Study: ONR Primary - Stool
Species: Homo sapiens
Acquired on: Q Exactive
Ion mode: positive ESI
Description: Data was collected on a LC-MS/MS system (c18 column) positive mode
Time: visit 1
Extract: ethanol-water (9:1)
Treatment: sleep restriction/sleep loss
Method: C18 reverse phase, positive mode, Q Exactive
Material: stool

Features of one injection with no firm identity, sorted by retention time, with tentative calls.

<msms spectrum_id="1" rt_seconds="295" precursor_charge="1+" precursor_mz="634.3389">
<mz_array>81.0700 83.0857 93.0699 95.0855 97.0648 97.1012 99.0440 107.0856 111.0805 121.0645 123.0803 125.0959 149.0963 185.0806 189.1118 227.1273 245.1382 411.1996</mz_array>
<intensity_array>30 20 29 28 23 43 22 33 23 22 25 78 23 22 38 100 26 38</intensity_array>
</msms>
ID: Fragments with one fitting formula: 111.0805 C7H11O+, 107.0856 C8H11+, 99.0440 C5H7O2+, 97.1012 C7H13+, 97.0648 C6H9O+, 95.0855 C7H11+, 93.0699 C7H9+, 83.0857 C6H11+, 81.0700 C6H9+. Ranked ion formulas (unconfirmed): C37H48NO8+ 0.11.

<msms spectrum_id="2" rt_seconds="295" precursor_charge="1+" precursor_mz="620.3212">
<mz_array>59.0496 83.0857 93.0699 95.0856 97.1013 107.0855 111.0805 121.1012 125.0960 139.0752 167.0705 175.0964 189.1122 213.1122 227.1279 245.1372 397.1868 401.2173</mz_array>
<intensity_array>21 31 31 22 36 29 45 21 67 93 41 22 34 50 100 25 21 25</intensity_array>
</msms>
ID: Ranked ion formulas (unconfirmed): C36H46NO8+ 0.52. Under C36H46NO8+: main product ions: 401.2173 C20H33O8+, 397.1868 C20H29O8+, 227.1279 C12H19O4+, 213.1122 C11H17O4+, 189.1122 C9H17O4+, 175.0964 C8H15O4+, 167.0705 C9H11O3+, 139.0752 C8H11O2+, 111.0805 C7H11O+, 107.0855 C8H11+, 97.1013 C7H13+, 95.0856 C7H11+, 93.0699 C7H9+, 83.0857 C6H11+, 59.0496 C3H7O+.

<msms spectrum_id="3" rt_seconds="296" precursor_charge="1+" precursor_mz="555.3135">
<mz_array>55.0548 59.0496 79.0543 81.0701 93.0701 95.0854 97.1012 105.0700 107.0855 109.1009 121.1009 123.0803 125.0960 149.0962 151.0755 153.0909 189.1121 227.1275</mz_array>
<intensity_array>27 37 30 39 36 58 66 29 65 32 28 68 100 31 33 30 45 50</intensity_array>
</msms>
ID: Ion C27H48NaO10+, likely [M+Na]+ of C27H48O10; structure open. This scan alone may not settle the call.
Fragment ions: 55.0548 C4H7+; 59.0496 C3H7O+; 79.0543 C6H7+; 81.0701 C6H9+; 93.0701 C7H9+; 95.0854 C7H11+; 97.1012 C7H13+; 105.0700 C8H9+; 107.0855 C8H11+; 109.1009 C8H13+; 151.0755 C9H11O2+; 153.0909 C9H13O2+; 189.1121 C9H17O4+; 227.1275 C12H19O4+

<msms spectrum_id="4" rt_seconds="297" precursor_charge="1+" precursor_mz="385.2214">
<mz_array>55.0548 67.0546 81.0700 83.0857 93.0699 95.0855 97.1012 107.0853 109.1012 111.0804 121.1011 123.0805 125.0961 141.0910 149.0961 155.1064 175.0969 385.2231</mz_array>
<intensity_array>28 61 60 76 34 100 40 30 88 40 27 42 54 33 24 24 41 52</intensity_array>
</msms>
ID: Best ion formula, uncertain: C20H33O7+. Another ion of the same compound would help confirm this.
Fragment ions: 55.0548 C4H7+; 67.0546 C5H7+; 81.0700 C6H9+; 83.0857 C6H11+; 93.0699 C7H9+; 95.0855 C7H11+; 97.1012 C7H13+; 107.0853 C8H11+; 109.1012 C8H13+; 111.0804 C7H11O+; 141.0910 C8H13O2+; 155.1064 C9H15O2+; 175.0969 C8H15O4+; 385.2231 precursor

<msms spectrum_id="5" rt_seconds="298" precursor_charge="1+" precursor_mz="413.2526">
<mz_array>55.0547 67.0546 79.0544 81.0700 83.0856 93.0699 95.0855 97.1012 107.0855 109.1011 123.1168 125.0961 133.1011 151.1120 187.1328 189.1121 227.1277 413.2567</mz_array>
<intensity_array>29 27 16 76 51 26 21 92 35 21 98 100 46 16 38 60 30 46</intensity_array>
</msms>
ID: Best ion formula, uncertain: C22H37O7+.
Fragment ions: 55.0547 C4H7+; 67.0546 C5H7+; 79.0544 C6H7+; 81.0700 C6H9+; 83.0856 C6H11+; 93.0699 C7H9+; 95.0855 C7H11+; 97.1012 C7H13+; 107.0855 C8H11+; 109.1011 C8H13+; 123.1168 C9H15+; 151.1120 C10H15O+; 187.1328 C10H19O3+; 189.1121 C9H17O4+; 227.1277 C12H19O4+ loss of C10H18O3; 413.2567 precursor

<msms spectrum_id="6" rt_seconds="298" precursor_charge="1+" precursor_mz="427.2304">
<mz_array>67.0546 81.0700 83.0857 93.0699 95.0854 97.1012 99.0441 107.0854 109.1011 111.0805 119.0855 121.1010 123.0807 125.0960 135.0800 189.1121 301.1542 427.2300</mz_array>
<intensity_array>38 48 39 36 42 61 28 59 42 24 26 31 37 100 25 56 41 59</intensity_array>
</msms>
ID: Fragments with one fitting formula: 119.0855 C9H11+, 111.0805 C7H11O+, 109.1011 C8H13+, 107.0854 C8H11+, 99.0441 C5H7O2+, 97.1012 C7H13+, 95.0854 C7H11+, 93.0699 C7H9+, 83.0857 C6H11+, 81.0700 C6H9+, 67.0546 C5H7+. Ranked ion formulas (unconfirmed): C22H35O8+ 0.15; C20H36NaO8+ 0.13.

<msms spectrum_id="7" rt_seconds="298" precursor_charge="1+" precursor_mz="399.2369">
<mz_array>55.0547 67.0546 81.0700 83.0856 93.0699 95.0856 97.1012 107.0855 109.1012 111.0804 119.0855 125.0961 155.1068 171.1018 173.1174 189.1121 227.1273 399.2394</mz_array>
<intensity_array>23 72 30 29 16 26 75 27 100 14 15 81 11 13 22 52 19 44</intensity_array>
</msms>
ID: Best ion formula, uncertain: C21H35O7+. This scan alone may not settle the call.
Fragment ions: 55.0547 C4H7+; 67.0546 C5H7+; 81.0700 C6H9+; 83.0856 C6H11+; 93.0699 C7H9+; 95.0856 C7H11+; 97.1012 C7H13+; 107.0855 C8H11+; 109.1012 C8H13+; 111.0804 C7H11O+; 119.0855 C9H11+; 155.1068 C9H15O2+; 171.1018 C9H15O3+; 173.1174 C9H17O3+; 189.1121 C9H17O4+; 227.1273 C12H19O4+ loss of C9H16O3; 399.2394 precursor

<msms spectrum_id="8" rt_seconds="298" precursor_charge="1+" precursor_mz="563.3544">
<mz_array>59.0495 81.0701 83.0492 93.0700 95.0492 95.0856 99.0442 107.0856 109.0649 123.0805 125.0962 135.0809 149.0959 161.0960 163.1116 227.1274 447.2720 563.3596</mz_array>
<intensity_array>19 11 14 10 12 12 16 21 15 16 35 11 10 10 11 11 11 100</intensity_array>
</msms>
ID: Best ion formula, uncertain: C32H51O8+. This scan alone may not settle the call.
Fragment ions: 59.0495 C3H7O+; 81.0701 C6H9+; 83.0492 C5H7O+; 93.0700 C7H9+; 95.0492 C6H7O+; 95.0856 C7H11+; 99.0442 C5H7O2+; 107.0856 C8H11+; 109.0649 C7H9O+; 161.0960 C11H13O+; 163.1116 C11H15O+; 227.1274 C12H19O4+; 563.3596 precursor

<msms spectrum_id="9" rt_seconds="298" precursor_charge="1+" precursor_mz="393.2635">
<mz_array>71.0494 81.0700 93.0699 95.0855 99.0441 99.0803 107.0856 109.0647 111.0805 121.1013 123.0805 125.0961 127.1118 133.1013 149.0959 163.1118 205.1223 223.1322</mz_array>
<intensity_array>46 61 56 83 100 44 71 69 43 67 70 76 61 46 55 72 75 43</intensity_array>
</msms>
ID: Ion formula C23H37O5+; adduct and structure open. This scan alone may not settle the call.
Fragment ions: 71.0494 C4H7O+; 81.0700 C6H9+; 93.0699 C7H9+; 95.0855 C7H11+; 99.0441 C5H7O2+; 99.0803 C6H11O+; 107.0856 C8H11+; 109.0647 C7H9O+; 111.0805 C7H11O+; 127.1118 C8H15O+; 163.1118 C11H15O+; 205.1223 C13H17O2+ loss of C10H20O3; 223.1322 C13H19O3+ loss of C10H18O2

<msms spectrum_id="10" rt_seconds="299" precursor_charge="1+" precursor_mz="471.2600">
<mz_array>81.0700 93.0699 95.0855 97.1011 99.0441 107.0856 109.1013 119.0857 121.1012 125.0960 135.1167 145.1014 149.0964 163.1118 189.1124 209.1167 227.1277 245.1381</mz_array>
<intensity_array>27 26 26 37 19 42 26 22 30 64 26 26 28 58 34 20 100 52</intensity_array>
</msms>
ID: Ion C24H39O9+, likely [M+H]+ of C24H38O9; structure open.
Fragment ions: 81.0700 C6H9+; 93.0699 C7H9+; 95.0855 C7H11+; 97.1011 C7H13+; 99.0441 C5H7O2+; 107.0856 C8H11+; 109.1013 C8H13+; 119.0857 C9H11+; 135.1167 C10H15+; 145.1014 C11H13+; 163.1118 C11H15O+; 189.1124 C9H17O4+; 209.1167 C12H17O3+; 227.1277 C12H19O4+; 245.1381 C12H21O5+

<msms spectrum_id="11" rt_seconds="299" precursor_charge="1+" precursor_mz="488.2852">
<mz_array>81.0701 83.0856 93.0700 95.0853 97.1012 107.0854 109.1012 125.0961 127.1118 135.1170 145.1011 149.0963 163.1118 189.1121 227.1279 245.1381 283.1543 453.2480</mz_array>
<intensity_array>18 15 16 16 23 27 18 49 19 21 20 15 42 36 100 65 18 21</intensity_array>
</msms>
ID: Best ion formula, uncertain: C24H42NO9+. Another ion of the same compound would help confirm this.
Fragment ions: 81.0701 C6H9+; 83.0856 C6H11+; 93.0700 C7H9+; 95.0853 C7H11+; 97.1012 C7H13+; 107.0854 C8H11+; 109.1012 C8H13+; 127.1118 C8H15O+; 135.1170 C10H15+; 145.1011 C11H13+; 163.1118 C11H15O+; 189.1121 C9H17O4+; 227.1279 C12H19O4+; 245.1381 C12H21O5+; 283.1543 C15H23O5+; 453.2480 C24H37O8+ loss of H2O + NH3

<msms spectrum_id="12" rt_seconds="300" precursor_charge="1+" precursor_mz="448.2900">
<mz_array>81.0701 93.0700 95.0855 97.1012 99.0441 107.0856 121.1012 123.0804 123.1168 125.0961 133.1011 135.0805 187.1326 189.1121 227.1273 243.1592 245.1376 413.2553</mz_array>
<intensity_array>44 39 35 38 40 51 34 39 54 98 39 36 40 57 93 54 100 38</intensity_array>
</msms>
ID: Best ion formula, uncertain: C22H42NO8+.
Fragment ions: 81.0701 C6H9+; 93.0700 C7H9+; 95.0855 C7H11+; 97.1012 C7H13+; 99.0441 C5H7O2+; 107.0856 C8H11+; 123.1168 C9H15+; 187.1326 C10H19O3+; 189.1121 C9H17O4+; 227.1273 C12H19O4+; 243.1592 C13H23O4+; 245.1376 C12H21O5+; 413.2553 C22H37O7+ loss of H2O + NH3

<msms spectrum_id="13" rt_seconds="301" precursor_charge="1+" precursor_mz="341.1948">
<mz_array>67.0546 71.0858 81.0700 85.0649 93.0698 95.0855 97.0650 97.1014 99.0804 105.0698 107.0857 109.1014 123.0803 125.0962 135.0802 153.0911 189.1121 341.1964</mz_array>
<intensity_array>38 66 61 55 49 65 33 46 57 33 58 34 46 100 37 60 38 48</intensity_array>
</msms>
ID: Ranked ion formulas (unconfirmed): C18H29O6+ 0.82. Under C18H29O6+: main product ions: 189.1121 C9H17O4+, 153.0911 C9H13O2+, 109.1014 C8H13+, 107.0857 C8H11+, 105.0698 C8H9+, 99.0804 C6H11O+, 97.1014 C7H13+, 97.0650 C6H9O+, 95.0855 C7H11+, 93.0698 C7H9+, 85.0649 C5H9O+, 81.0700 C6H9+, 71.0858 C5H11+, 67.0546 C5H7+. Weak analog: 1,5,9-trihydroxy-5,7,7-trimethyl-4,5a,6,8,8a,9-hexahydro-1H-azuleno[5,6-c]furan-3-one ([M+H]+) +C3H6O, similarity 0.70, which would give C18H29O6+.

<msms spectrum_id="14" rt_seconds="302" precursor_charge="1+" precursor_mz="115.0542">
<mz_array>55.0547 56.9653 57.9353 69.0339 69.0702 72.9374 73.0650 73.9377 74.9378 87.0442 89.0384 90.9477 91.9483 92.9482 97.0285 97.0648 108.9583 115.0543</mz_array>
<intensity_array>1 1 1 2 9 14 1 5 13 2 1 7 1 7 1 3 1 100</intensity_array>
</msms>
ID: Fragments with one fitting formula: 89.0384 C7H5+.

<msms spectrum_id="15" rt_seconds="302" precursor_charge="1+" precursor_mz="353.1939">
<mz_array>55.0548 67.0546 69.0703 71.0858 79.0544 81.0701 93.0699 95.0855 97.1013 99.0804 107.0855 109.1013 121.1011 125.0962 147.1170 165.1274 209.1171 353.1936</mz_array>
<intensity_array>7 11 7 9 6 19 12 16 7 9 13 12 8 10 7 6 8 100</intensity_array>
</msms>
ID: Best ion formula, uncertain: C17H30NaO6+. Another ion of the same compound would help confirm this.
Fragment ions: 55.0548 C4H7+; 67.0546 C5H7+; 69.0703 C5H9+; 71.0858 C5H11+; 79.0544 C6H7+; 81.0701 C6H9+; 93.0699 C7H9+; 95.0855 C7H11+; 97.1013 C7H13+; 99.0804 C6H11O+; 107.0855 C8H11+; 109.1013 C8H13+; 147.1170 C11H15+; 165.1274 C11H17O+ loss of C6H13NaO5; 209.1171 C12H17O3+ loss of C5H13NaO3; 353.1936 precursor

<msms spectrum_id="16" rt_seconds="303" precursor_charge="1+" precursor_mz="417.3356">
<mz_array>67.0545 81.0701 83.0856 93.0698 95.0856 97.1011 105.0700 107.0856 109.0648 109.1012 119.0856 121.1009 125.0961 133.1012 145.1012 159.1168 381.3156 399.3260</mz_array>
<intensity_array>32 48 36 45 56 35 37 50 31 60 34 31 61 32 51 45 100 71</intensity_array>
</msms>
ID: Tentatively Secalciferol, C=C1CCC(O)CC1=CC=C1CCCC2(C)C1CCC2C(C)CCC(O)C(C)(C)O or a related isomer (C27H44O3, [M+H]+).
Structure candidates for C27H44O3 [M+H]+, most likely first: Secalciferol, C=C1CCC(O)CC1=CC=C1CCCC2(C)C1CCC2C(C)CCC(O)C(C)(C)O (0.40); C=C1CCC(O)CC1=CC=C1CCCC2(C)C1CCC2C(C)CCCC(C)(O)CO (0.08); Calcitriol, C=C1C(=CC=C2CCCC3(C)C2CCC3C(C)CCCC(C)(C)O)CC(O)CC1O (0.08); 20S,25-dihydroxycholecalciferol, C=C1CCC(O)CC1=CC=C1CCCC2(C)C1CCC2C(C)(O)CCCC(C)(C)O (0.06); 20S,24S-dihydroxycholecalciferol, C=C1CCC(O)CC1=CC=C1CCCC2(C)C1CCC2C(C)(O)CCC(O)C(C)C (0.05); something else (0.33)
Fragment ions: 67.0545 C5H7+; 81.0701 C6H9+; 83.0856 C6H11+; 93.0698 C7H9+; 95.0856 C7H11+; 97.1011 C7H13+; 105.0700 C8H9+; 107.0856 C8H11+; 109.0648 C7H9O+; 109.1012 C8H13+; 119.0856 C9H11+; 145.1012 C11H13+; 159.1168 C12H15+; 381.3156 C27H41O+ loss of 2 H2O; 399.3260 C27H43O2+ loss of H2O

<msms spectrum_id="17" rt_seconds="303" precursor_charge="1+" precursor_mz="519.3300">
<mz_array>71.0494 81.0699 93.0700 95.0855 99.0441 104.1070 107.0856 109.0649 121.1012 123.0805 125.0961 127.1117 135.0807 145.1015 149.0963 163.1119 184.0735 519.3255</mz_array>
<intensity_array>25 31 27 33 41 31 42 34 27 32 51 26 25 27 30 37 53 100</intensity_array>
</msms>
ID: Fragments with one fitting formula: 163.1119 C11H15O+, 145.1015 C11H13+, 127.1117 C8H15O+, 109.0649 C7H9O+, 107.0856 C8H11+, 104.1070 C5H14NO+, 99.0441 C5H7O2+, 95.0855 C7H11+, 93.0700 C7H9+, 81.0699 C6H9+, 71.0494 C4H7O+. Commonly read as 104.1070 (choline), though other structures fit.

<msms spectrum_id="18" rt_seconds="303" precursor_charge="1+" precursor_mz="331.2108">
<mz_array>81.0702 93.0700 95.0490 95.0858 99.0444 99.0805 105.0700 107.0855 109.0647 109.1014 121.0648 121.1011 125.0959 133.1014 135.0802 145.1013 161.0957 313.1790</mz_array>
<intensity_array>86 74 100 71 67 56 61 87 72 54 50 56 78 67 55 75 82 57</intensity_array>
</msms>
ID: Best ion formula, uncertain: C17H31O6+.
Fragment ions: 81.0702 C6H9+; 93.0700 C7H9+; 95.0490 C6H7O+; 95.0858 C7H11+; 99.0444 C5H7O2+; 99.0805 C6H11O+; 105.0700 C8H9+; 107.0855 C8H11+; 109.0647 C7H9O+; 109.1014 C8H13+; 121.0648 C8H9O+; 145.1013 C11H13+ loss of C6H18O6; 161.0957 C11H13O+ loss of C6H18O5

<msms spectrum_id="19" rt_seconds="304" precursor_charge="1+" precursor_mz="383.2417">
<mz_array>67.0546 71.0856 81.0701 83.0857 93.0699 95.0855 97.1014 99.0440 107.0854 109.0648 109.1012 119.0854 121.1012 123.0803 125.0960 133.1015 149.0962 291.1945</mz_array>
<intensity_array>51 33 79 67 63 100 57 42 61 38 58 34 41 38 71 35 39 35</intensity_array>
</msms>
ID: Ranked ion formulas (unconfirmed): C21H35O6+ 0.82. Under C21H35O6+: main product ions: 291.1945 C18H27O3+, 119.0854 C9H11+, 109.1012 C8H13+, 109.0648 C7H9O+, 107.0854 C8H11+, 99.0440 C5H7O2+, 97.1014 C7H13+, 95.0855 C7H11+, 93.0699 C7H9+, 83.0857 C6H11+, 81.0701 C6H9+, 71.0856 C5H11+, 67.0546 C5H7+. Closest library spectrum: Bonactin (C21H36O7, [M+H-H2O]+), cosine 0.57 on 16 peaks; too weak to name it.

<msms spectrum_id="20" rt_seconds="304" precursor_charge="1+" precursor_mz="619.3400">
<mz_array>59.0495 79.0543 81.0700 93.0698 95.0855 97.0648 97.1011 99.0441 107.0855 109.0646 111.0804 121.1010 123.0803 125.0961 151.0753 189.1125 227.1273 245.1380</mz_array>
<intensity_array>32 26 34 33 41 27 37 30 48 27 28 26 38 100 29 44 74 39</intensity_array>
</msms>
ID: Fragments with one fitting formula: 111.0804 C7H11O+, 109.0646 C7H9O+, 107.0855 C8H11+, 99.0441 C5H7O2+, 97.1011 C7H13+, 97.0648 C6H9O+, 95.0855 C7H11+, 93.0698 C7H9+, 81.0700 C6H9+, 79.0543 C6H7+, 59.0495 C3H7O+. Ranked ion formulas (unconfirmed): C41H47O5+ 0.29.

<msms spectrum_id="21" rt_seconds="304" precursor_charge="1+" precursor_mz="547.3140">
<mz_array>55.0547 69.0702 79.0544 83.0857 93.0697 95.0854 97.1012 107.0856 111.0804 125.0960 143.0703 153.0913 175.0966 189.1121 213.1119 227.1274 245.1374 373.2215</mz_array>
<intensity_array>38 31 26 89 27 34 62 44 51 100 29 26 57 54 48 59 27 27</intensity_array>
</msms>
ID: Best ion formula, uncertain: C27H47O11+.
Fragment ions: 55.0547 C4H7+; 69.0702 C5H9+; 79.0544 C6H7+; 83.0857 C6H11+; 93.0697 C7H9+; 95.0854 C7H11+; 97.1012 C7H13+; 107.0856 C8H11+; 111.0804 C7H11O+; 143.0703 C7H11O3+; 153.0913 C9H13O2+; 175.0966 C8H15O4+; 189.1121 C9H17O4+; 213.1119 C11H17O4+; 227.1274 C12H19O4+; 245.1374 C12H21O5+; 373.2215 C19H33O7+ loss of C8H14O4

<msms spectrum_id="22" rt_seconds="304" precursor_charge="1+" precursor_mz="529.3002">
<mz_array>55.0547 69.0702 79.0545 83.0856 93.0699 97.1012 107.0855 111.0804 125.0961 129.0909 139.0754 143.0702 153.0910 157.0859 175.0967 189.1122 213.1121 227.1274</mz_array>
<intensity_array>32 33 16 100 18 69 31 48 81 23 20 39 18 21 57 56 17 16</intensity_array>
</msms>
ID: Best ion formula, uncertain: C27H45O10+. Another ion of the same compound would help confirm this.
Fragment ions: 55.0547 C4H7+; 69.0702 C5H9+; 79.0545 C6H7+; 83.0856 C6H11+; 93.0699 C7H9+; 97.1012 C7H13+; 107.0855 C8H11+; 111.0804 C7H11O+; 129.0909 C7H13O2+; 139.0754 C8H11O2+; 143.0702 C7H11O3+; 153.0910 C9H13O2+; 157.0859 C8H13O3+; 175.0967 C8H15O4+; 189.1122 C9H17O4+; 213.1121 C11H17O4+; 227.1274 C12H19O4+

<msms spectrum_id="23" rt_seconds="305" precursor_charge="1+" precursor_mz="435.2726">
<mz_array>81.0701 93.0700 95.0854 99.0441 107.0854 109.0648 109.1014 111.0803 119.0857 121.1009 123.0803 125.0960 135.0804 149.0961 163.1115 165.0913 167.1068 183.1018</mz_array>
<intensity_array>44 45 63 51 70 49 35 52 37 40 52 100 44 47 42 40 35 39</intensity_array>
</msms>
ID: Ranked ion formulas (unconfirmed): C25H39O6+ 0.88. Under C25H39O6+: fragment formulas: 183.1018 C10H15O3+, 167.1068 C10H15O2+, 165.0913 C10H13O2+, 163.1115 C11H15O+, 119.0857 C9H11+, 111.0803 C7H11O+, 109.1014 C8H13+, 109.0648 C7H9O+, 107.0854 C8H11+, 99.0441 C5H7O2+, 95.0854 C7H11+, 93.0700 C7H9+, 81.0701 C6H9+. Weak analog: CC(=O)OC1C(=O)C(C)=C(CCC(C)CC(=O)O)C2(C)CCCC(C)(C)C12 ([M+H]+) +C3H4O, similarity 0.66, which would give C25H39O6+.

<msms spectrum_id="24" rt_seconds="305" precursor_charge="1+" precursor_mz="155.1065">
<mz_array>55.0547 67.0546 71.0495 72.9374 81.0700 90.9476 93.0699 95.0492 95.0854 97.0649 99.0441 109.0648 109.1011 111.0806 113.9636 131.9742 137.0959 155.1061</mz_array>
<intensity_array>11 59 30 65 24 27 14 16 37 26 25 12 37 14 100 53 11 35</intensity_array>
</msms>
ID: Ion C9H15O2+, likely [M+H]+ of C9H14O2; structure open.
Fragment ions: 55.0547 C4H7+ loss of C5H8O2; 67.0546 C5H7+ loss of C4H8O2; 71.0495 C4H7O+ loss of C5H8O; 81.0700 C6H9+ loss of C3H6O2; 93.0699 C7H9+ loss of C2H6O2; 95.0492 C6H7O+ loss of C3H8O; 95.0854 C7H11+ loss of C2H4O2; 97.0649 C6H9O+ loss of C3H6O; 99.0441 C5H7O2+ loss of C4H8; 109.0648 C7H9O+ loss of C2H6O; 109.1011 C8H13+ loss of CH2O2; 111.0806 C7H11O+ loss of C2H4O; 137.0959 C9H13O+ loss of H2O; 155.1061 precursor

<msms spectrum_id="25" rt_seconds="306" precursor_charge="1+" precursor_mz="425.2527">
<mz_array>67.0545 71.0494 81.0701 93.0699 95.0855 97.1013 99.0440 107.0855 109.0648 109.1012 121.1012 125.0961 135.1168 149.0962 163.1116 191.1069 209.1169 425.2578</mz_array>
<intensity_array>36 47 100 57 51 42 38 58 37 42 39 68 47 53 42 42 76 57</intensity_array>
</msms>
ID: Ranked ion formulas (unconfirmed): C23H37O7+ 0.84. Under C23H37O7+: peaks explained: 209.1169 C12H17O3+, 191.1069 C12H15O2+, 163.1116 C11H15O+, 135.1168 C10H15+, 109.1012 C8H13+, 109.0648 C7H9O+, 107.0855 C8H11+, 99.0440 C5H7O2+, 97.1013 C7H13+, 95.0855 C7H11+, 93.0699 C7H9+, 81.0701 C6H9+, 71.0494 C4H7O+, 67.0545 C5H7+.
